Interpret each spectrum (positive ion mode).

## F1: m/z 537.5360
MZ 262.2535 | ab 4
MZ 281.2950 | ab 28 | ann C18H37N2+
MZ 282.2790 | ab 100 | ann C18H36NO+
MZ 294.9374 | ab 1
MZ 299.3058 | ab 18 | ann C18H39N2O+
MZ 537.5350 | ab 5 | ann C34H69N2O2+ precursor
Call: [M+H]+ of C34H68N2O2; probably N-[2-(hexadecanoylamino)ethyl]hexadecanamide, CCCCCCCCCCCCCCCC(=O)NCCNC(=O)CCCCCCCCCCCCCCC or a near isomer. Class: Fatty Acyls. (p = 0.73). Observed at 7.1 min.
Chance of each structure for C34H68N2O2 [M+H]+: N-[2-(hexadecanoylamino)ethyl]hexadecanamide, CCCCCCCCCCCCCCCC(=O)NCCNC(=O)CCCCCCCCCCCCCCC 0.73; 2-hexyl-N-[2-(2-hexyldecanoylamino)ethyl]decanamide, CCCCCCCCC(CCCCCC)C(=O)NCCNC(=O)C(CCCCCC)CCCCCCCC 0.04; none of these 0.23

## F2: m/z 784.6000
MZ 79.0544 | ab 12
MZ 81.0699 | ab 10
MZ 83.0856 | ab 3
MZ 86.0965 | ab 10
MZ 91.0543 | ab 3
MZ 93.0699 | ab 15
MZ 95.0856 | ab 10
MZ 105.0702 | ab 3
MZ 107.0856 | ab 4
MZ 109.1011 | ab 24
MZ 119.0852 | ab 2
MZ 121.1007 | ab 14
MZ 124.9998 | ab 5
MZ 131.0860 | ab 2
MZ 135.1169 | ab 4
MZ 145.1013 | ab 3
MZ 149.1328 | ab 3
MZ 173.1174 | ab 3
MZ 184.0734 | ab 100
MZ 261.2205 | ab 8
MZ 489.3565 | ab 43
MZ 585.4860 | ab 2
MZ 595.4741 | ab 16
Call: By mass alone: 121.1007 C9H13+, 109.1011 C8H13+, 95.0856 C7H11+, 93.0699 C7H9+, 86.0965 C5H12N+, 81.0699 C6H9+, 79.0544 C6H7+. Observed at 7.2 min.

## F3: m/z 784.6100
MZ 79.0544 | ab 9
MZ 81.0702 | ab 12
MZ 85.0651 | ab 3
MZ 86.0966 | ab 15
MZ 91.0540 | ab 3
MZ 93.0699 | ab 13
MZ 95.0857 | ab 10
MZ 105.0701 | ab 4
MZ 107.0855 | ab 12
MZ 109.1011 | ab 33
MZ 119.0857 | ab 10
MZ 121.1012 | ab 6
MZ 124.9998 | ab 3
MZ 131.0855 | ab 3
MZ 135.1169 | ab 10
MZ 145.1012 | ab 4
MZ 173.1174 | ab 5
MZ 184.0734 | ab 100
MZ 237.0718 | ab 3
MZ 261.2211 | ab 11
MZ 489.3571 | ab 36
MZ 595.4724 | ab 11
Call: By mass alone: 135.1169 C10H15+, 121.1012 C9H13+, 119.0857 C9H11+, 109.1011 C8H13+, 107.0855 C8H11+, 95.0857 C7H11+, 93.0699 C7H9+, 86.0966 C5H12N+, 81.0702 C6H9+, 79.0544 C6H7+. Observed at 7.2 min.

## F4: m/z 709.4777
MZ 80.9196 | ab 4
MZ 81.0701 | ab 27 | ann C6H9+
MZ 93.0696 | ab 7 | ann C7H9+
MZ 95.0857 | ab 21 | ann C7H11+
MZ 97.1016 | ab 6 | ann C7H13+
MZ 107.0855 | ab 5 | ann C8H11+
MZ 109.1009 | ab 9 | ann C8H13+
MZ 112.0244 | ab 4
MZ 121.1012 | ab 5 | ann C9H13+
MZ 134.9815 | ab 78 | ann CH5NaO4P+
MZ 135.1170 | ab 6 | ann C10H15+
MZ 149.1315 | ab 6
MZ 183.1168 | ab 4 | ann C14H15+
MZ 224.0664 | ab 5
MZ 459.7372 | ab 5
MZ 575.5002 | ab 19 | ann C35H68NaO4+
MZ 597.4858 | ab 100
MZ 709.4790 | ab 18 | ann C38H71NaO8P+ precursor
Call: Likely formula C38H71O8P ([M+Na]+, ion C38H71NaO8P+). Class: Glycerophospholipids. (p = 0.97). Observed at 7.2 min.
Chance of each structure for C38H71O8P [M+Na]+: CCCCCC=CCC=CCCCCCCCC(=O)OC(COC(=O)CCCCCCCCCCCCCCC)COP(=O)(O)OC 0.30; CCCCCC=CCC=CCCCCCCCC(=O)OCC(COP(=O)(O)OC)OC(=O)CCCCCCCCCCCCCCC (in silico) 0.05; CCCCCCC=CCC=CCCCCCCCC(=O)OC(COC(=O)CCCCCCCCCCCCCC)COP(=O)(O)OC 0.04; CCCCCC=CCC=CCCCCCCCCCC(=O)OC(COC(=O)CCCCCCCCCCCCC)COP(=O)(O)OC 0.03; none of these 0.58

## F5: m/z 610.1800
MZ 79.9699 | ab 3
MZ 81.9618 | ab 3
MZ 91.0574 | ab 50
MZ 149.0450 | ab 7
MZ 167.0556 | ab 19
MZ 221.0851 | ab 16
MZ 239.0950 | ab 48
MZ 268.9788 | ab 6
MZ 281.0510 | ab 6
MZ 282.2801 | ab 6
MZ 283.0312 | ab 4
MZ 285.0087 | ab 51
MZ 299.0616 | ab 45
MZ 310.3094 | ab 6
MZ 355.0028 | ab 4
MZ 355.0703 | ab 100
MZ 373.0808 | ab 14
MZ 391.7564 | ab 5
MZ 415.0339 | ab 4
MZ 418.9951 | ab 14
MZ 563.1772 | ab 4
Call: Reads as siloxane background ion. (p = 0.95). Observed at 7.3 min.

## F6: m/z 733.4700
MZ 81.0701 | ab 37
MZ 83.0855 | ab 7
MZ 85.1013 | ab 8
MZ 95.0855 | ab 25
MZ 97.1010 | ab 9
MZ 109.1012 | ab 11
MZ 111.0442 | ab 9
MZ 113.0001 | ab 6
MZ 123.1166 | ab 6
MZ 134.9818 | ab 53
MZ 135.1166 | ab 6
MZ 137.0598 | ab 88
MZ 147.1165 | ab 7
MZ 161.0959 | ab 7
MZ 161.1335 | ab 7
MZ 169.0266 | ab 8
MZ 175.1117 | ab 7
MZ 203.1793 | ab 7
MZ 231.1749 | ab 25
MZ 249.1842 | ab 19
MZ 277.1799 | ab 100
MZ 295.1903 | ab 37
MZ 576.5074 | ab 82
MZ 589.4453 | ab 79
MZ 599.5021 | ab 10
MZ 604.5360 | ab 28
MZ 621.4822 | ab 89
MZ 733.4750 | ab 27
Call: By mass alone: 147.1165 C11H15+, 135.1166 C10H15+, 123.1166 C9H15+, 111.0442 C6H7O2+, 109.1012 C8H13+, 97.1010 C7H13+, 95.0855 C7H11+, 85.1013 C6H13+, 83.0855 C6H11+, 81.0701 C6H9+. Observed at 7.4 min.

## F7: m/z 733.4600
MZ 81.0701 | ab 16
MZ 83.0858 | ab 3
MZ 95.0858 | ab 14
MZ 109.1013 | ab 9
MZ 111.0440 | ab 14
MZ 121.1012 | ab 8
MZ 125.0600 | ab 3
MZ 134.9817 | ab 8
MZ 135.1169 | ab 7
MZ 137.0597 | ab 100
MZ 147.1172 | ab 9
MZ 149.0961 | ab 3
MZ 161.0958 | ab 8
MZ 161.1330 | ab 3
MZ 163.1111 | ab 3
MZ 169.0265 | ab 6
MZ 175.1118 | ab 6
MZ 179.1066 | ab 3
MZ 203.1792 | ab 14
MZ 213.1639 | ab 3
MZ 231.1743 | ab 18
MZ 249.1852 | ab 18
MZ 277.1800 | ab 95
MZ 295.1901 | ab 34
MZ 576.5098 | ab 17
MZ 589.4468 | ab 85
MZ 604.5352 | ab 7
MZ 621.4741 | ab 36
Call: By mass alone: 147.1172 C11H15+, 135.1169 C10H15+, 121.1012 C9H13+, 111.0440 C6H7O2+, 109.1013 C8H13+, 95.0858 C7H11+, 81.0701 C6H9+. Observed at 7.4 min.

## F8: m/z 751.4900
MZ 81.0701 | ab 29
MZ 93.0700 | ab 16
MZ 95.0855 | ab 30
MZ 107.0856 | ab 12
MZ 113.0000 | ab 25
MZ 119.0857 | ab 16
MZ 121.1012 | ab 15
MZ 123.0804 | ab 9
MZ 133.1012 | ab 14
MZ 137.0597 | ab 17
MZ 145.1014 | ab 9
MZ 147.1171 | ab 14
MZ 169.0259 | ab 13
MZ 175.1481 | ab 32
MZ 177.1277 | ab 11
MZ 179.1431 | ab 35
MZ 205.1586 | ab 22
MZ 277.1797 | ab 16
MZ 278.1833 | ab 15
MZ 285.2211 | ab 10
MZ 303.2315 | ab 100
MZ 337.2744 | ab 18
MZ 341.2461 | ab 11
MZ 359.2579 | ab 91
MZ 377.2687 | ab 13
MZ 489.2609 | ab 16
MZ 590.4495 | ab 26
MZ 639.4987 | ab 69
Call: Tentative formulas, best first: C44H67N2O8+ (95% of fragment height). By mass alone: 147.1171 C11H15+, 145.1014 C11H13+, 133.1012 C10H13+, 123.0804 C8H11O+, 121.1012 C9H13+, 119.0857 C9H11+, 107.0856 C8H11+, 95.0855 C7H11+, 93.0700 C7H9+, 81.0701 C6H9+. Observed at 7.4 min.

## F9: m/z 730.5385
MZ 79.0544 | ab 17 | ann C6H7+
MZ 81.0700 | ab 28 | ann C6H9+
MZ 83.0859 | ab 5 | ann C6H11+
MZ 85.1011 | ab 4 | ann C6H13+
MZ 91.0546 | ab 5 | ann C7H7+
MZ 93.0700 | ab 18 | ann C7H9+
MZ 95.0856 | ab 27 | ann C7H11+
MZ 105.0700 | ab 4 | ann C8H9+
MZ 107.0855 | ab 8 | ann C8H11+
MZ 109.1013 | ab 17 | ann C8H13+
MZ 113.0001 | ab 6 | ann CH6O4P+
MZ 119.0850 | ab 5 | ann C9H11+
MZ 121.1014 | ab 8 | ann C9H13+
MZ 125.0283 | ab 4
MZ 128.9237 | ab 4
MZ 134.9817 | ab 35
MZ 135.1165 | ab 9 | ann C10H15+
MZ 145.1023 | ab 5
MZ 149.1340 | ab 4
MZ 169.0260 | ab 7 | ann C4H10O5P+
MZ 184.0734 | ab 4 | ann C5H15NO4P+
MZ 255.1826 | ab 4
MZ 302.2664 | ab 4
MZ 345.3759 | ab 4
MZ 573.4880 | ab 100 | ann C37H65O4+
MZ 601.5174 | ab 64 | ann C39H69O4+
MZ 618.4572 | ab 56
MZ 718.6780 | ab 4
Call: Ion formula probably C40H77NO8P+. (p = 0.77). Observed at 7.4 min.

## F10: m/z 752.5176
MZ 79.0544 | ab 25 | ann C6H7+
MZ 81.0701 | ab 33 | ann C6H9+
MZ 91.0543 | ab 11 | ann C7H7+
MZ 93.0700 | ab 30 | ann C7H9+
MZ 95.0856 | ab 27 | ann C7H11+
MZ 105.0700 | ab 9 | ann C8H9+
MZ 107.0854 | ab 18 | ann C8H11+
MZ 109.1012 | ab 16 | ann C8H13+
MZ 113.0000 | ab 16
MZ 119.0856 | ab 11 | ann C9H11+
MZ 121.1012 | ab 19 | ann C9H13+
MZ 131.0856 | ab 7 | ann C10H11+
MZ 133.1010 | ab 15 | ann C10H13+
MZ 135.1167 | ab 10 | ann C10H15+
MZ 145.1010 | ab 7 | ann C11H13+
MZ 147.1172 | ab 9 | ann C11H15+
MZ 149.1327 | ab 8 | ann C11H17+
MZ 161.1324 | ab 6 | ann C12H17+
MZ 169.0264 | ab 16
MZ 175.1482 | ab 10 | ann C13H19+
MZ 179.1436 | ab 8 | ann C12H19O+
MZ 303.2300 | ab 13 | ann C18H32NaO2+
MZ 304.2352 | ab 16
MZ 335.2579 | ab 8 | ann C21H35O3+
MZ 359.2578 | ab 8 | ann C23H35O3+
MZ 360.2616 | ab 9
MZ 595.4724 | ab 100
MZ 640.5021 | ab 14 | ann C35H72NNaO5P+
Call: Ion formula probably C40H76NNaO8P+. Another ion of the same compound would help confirm this. (p = 0.51). Observed at 7.4 min.

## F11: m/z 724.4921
MZ 79.0544 | ab 20 | ann C6H7+
MZ 81.0701 | ab 24 | ann C6H9+
MZ 83.0857 | ab 3
MZ 91.0543 | ab 11 | ann C7H7+
MZ 93.0700 | ab 31 | ann C7H9+
MZ 95.0856 | ab 22 | ann C7H11+
MZ 105.0700 | ab 8 | ann C8H9+
MZ 107.0856 | ab 17 | ann C8H11+
MZ 109.1012 | ab 10 | ann C8H13+
MZ 112.9998 | ab 4 | ann CH6O4P+
MZ 117.0698 | ab 4
MZ 119.0856 | ab 9 | ann C9H11+
MZ 121.1012 | ab 21 | ann C9H13+
MZ 131.0856 | ab 7 | ann C10H11+
MZ 133.1012 | ab 8 | ann C10H13+
MZ 135.1168 | ab 12 | ann C10H15+
MZ 145.1012 | ab 6 | ann C11H13+
MZ 147.1169 | ab 5 | ann C11H15+
MZ 149.1327 | ab 6 | ann C11H17+
MZ 159.1169 | ab 5 | ann C12H15+
MZ 161.1327 | ab 5 | ann C12H17+
MZ 169.0262 | ab 8 | ann C4H10O5P+
MZ 173.1330 | ab 4 | ann C13H17+
MZ 175.1484 | ab 2
MZ 261.2213 | ab 7 | ann C18H29O+
MZ 317.2475 | ab 5 | ann C21H33O2+
MZ 335.2581 | ab 5 | ann C21H35O3+
MZ 595.4724 | ab 100
Call: Ion formula probably C40H71NO8P+. (p = 0.86). Observed at 7.5 min.

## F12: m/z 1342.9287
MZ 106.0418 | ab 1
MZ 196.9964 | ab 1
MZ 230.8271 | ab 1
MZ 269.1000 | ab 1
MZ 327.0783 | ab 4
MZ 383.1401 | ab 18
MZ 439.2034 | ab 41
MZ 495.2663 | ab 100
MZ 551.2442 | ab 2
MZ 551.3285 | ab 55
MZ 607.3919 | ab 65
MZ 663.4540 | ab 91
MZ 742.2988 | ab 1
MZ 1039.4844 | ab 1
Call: Ion formula probably C84H130NO8P2+. Another ion of the same compound would help confirm this. Some main peaks are unassigned, so the spectrum may be mixed. Observed at 7.6 min.

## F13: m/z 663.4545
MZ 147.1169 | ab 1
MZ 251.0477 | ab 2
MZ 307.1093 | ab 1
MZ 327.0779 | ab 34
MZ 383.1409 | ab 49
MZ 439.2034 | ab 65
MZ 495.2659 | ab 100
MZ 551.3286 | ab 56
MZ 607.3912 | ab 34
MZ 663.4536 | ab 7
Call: Tentative formulas, best first: C42H64O4P+ (100% of fragment height). Top candidate: [M+H]+ of C42H63O4P. Under C42H64O4P+: fragment formulas: 607.3912 C38H56O4P+, 551.3286 C34H48O4P+, 495.2659 C30H40O4P+, 439.2034 C26H32O4P+, 383.1409 C22H24O4P+, 327.0779 C18H16O4P+. Precursor loses C4H8 to 607.3912. Observed at 7.6 min.

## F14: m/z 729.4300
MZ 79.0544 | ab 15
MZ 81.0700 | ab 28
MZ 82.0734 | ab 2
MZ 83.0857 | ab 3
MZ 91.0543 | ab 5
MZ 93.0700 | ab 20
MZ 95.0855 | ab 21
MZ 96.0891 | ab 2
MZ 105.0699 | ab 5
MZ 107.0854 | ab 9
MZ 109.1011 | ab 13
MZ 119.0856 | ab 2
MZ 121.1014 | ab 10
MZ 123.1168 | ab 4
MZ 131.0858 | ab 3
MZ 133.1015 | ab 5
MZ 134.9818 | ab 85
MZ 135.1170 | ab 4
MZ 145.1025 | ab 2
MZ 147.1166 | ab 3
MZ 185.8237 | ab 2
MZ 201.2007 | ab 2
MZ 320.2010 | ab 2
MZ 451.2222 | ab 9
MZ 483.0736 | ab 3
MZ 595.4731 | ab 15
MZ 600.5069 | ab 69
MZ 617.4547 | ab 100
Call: By mass alone: 121.1014 C9H13+, 109.1011 C8H13+, 107.0854 C8H11+, 95.0855 C7H11+, 93.0700 C7H9+, 81.0700 C6H9+, 79.0544 C6H7+. Observed at 7.6 min.

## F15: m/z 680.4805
MZ 327.0780 | ab 11 | ann C18H16O4P+
MZ 383.1409 | ab 27 | ann C22H24O4P+
MZ 439.2033 | ab 49 | ann C26H32O4P+
MZ 495.2658 | ab 100 | ann C30H40O4P+
MZ 551.3284 | ab 51 | ann C34H48O4P+
MZ 607.3911 | ab 48 | ann C38H56O4P+ (C4H11N lost)
MZ 663.4545 | ab 26 | ann C42H64O4P+ (NH3 lost)
Call: [M+NH4]+ of C42H63O4P, probably Tris(2,4-di-tert-butylphenyl)phosphate, CC(C)(C)c1ccc(OP(=O)(Oc2ccc(C(C)(C)C)cc2C(C)(C)C)Oc2ccc(C(C)(C)C)cc2C(C)(C)C)c(C(C)(C)C)c1. Class: Organic phosphoric acids and derivatives. (p = 0.84). Observed at 7.6 min.
Chance of each structure for C42H63O4P [M+NH4]+: Tris(2,4-di-tert-butylphenyl)phosphate, CC(C)(C)c1ccc(OP(=O)(Oc2ccc(C(C)(C)C)cc2C(C)(C)C)Oc2ccc(C(C)(C)C)cc2C(C)(C)C)c(C(C)(C)C)c1 0.84; none of these 0.16

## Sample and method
Organism: Cucumis melo
MS platform: Q Exactive
Preparation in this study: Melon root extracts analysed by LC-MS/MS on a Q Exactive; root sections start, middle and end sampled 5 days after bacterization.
Time: 5 days
Treatment: Pseudomonas 1606 plus Bacillus 3610
Material: root, middle section
Data set: bacterized roots
